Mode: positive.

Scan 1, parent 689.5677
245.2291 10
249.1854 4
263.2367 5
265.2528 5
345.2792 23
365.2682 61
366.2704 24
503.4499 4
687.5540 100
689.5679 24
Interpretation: Best ion formula, uncertain: C41H78NaO6+. This scan alone may not settle the call. Retention 9.2 min.

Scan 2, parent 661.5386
393.2981 13
394.2995 4
495.2730 1
545.4525 12 C33H62NaO4+ loss of C6H12O2
546.4556 5
547.4632 1
661.5380 100 C39H74NaO6+ (precursor)
Interpretation: Best ion formula, uncertain: C39H74NaO6+. Retention 9.5 min.

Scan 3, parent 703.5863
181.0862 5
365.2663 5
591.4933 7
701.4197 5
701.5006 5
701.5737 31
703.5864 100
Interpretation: Best ion formula, uncertain: C42H80NaO6+. This scan alone may not settle the call. Retention 9.2 min.

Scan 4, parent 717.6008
251.0947 1
277.2134 1
379.3225 1
435.3447 1 C27H47O4+
463.3759 6 C29H51O4+
464.3830 2 C29H52O4+•
587.5008 1 C38H67O4+ loss of C7H14O2
715.5789 1
717.6016 100 C45H81O6+ (precursor)
Interpretation: Best ion formula, uncertain: C45H81O6+. Retention 9.1 min.

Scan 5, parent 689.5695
393.2979 6
394.3028 1
573.4865 3 C35H66NaO4+ loss of C6H12O2
574.4918 2
647.5159 1
687.5543 1
689.5692 100 C41H78NaO6+ (precursor)
Interpretation: Best ion formula, uncertain: C41H78NaO6+. Confidence 0.51. Retention 9.1 min.

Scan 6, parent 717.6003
379.2806 6 C21H40NaO4+
393.2975 8
394.3009 3
407.3111 3 C23H44NaO4+
421.3299 11
422.3378 2
601.5159 14 C37H70NaO4+ loss of C6H12O2
602.5215 5
715.5874 17
717.6002 100 C43H82NaO6+ (precursor)
Interpretation: Best ion formula, uncertain: C43H82NaO6+. Confidence 0.59. Retention 9.8 min.

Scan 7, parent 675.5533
195.1006 1 C11H15O3+
351.2523 8 C21H35O4+
352.2539 2
407.3129 7
408.3156 2
559.4670 14 C34H64NaO4+ loss of C6H12O2
560.4740 4
561.4802 2
562.4931 1
675.5523 100 C40H76NaO6+ (precursor)
Interpretation: C40H76NaO6+; most likely C40H76O6 as [M+Na]+. No structure assigned. This scan alone may not settle the call. Confidence 0.78. Retention 9.8 min.

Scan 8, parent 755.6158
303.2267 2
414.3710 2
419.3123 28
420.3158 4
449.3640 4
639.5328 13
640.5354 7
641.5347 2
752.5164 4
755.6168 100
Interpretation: Best ion formula, uncertain: C48H83O6+. This scan alone may not settle the call. Retention 9.7 min.

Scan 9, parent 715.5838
181.0811 3
237.1101 2 C11H18NaO4+
379.2821 5
393.2969 28 C22H42NaO4+
394.2976 7
419.3157 4 C26H43O4+
421.3251 3
463.3765 5
599.4982 10 C37H68NaO4+ loss of C6H12O2
715.5845 100 C43H80NaO6+ (precursor)
Interpretation: Best ion formula, uncertain: C43H80NaO6+. Confidence 0.51. Retention 9.3 min.

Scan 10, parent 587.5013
305.2434 4 C18H34NaO2+
585.3159 2
587.5021 100 C36H68NaO4+ (precursor)
Interpretation: Best ion formula, uncertain: C36H68NaO4+. This scan alone may not settle the call. Confidence 0.78. Retention 9.6 min.

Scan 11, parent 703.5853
379.2840 9 C23H39O4+
380.2876 4
381.2888 1
407.3160 3 C25H43O4+
587.5067 2
661.5273 1
701.4943 1
701.5643 5
703.5855 100 C42H80NaO6+ (precursor)
Interpretation: Best ion formula, uncertain: C42H80NaO6+. Retention 9.5 min.

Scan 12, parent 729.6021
237.1085 3 C11H18NaO4+
313.1659 3
393.2978 10
421.3274 7 C24H46NaO4+
422.3323 3
613.5175 12 C38H70NaO4+ loss of C6H12O2
614.5237 6
729.6000 100 C44H82NaO6+ (precursor)
Interpretation: Best ion formula, uncertain: C44H82NaO6+. This scan alone may not settle the call. Confidence 0.66. Retention 9.5 min.

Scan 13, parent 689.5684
393.2968 8 C22H42NaO4+
394.3014 3
573.4846 1 C35H66NaO4+ loss of C6H12O2
647.5266 1
648.5327 1
689.5685 100 C41H78NaO6+ (precursor)
Interpretation: C41H78NaO6+; most likely C41H78O6 as [M+Na]+. No structure assigned. Class: Glycerolipids. This scan alone may not settle the call. Confidence 0.90. Retention 9.1 min.

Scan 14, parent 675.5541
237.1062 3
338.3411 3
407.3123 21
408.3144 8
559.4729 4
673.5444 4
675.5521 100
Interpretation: Best ion formula, uncertain: C40H76NaO6+. This scan alone may not settle the call. Retention 9.3 min.

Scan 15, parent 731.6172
255.1230 2 C13H19O5+
449.3525 2
463.3745 11 C27H52NaO4+
464.3937 2
661.5309 1
731.6158 100 C44H84NaO6+ (precursor)
Interpretation: Best ion formula, uncertain: C44H84NaO6+. Confidence 0.83. Retention 9.1 min.

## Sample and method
Mass spectrometer: maXis
Study design: Synthetic mixtures of acyl esters were made by esterification with fatty acids of different chain lengths and analysed by LC-MS/MS to create reference MS/MS spectra. These spectra support reverse metabolomics searches of public data. No biological comparison is designed.
Sample: run type: standard; method: LC-MS/MS, maXis Q-ToF, positive mode; material: synthetic acyl ester mixture with fatty acid C6:0
Study: Synthetic mixtures of acyl esters
MassIVE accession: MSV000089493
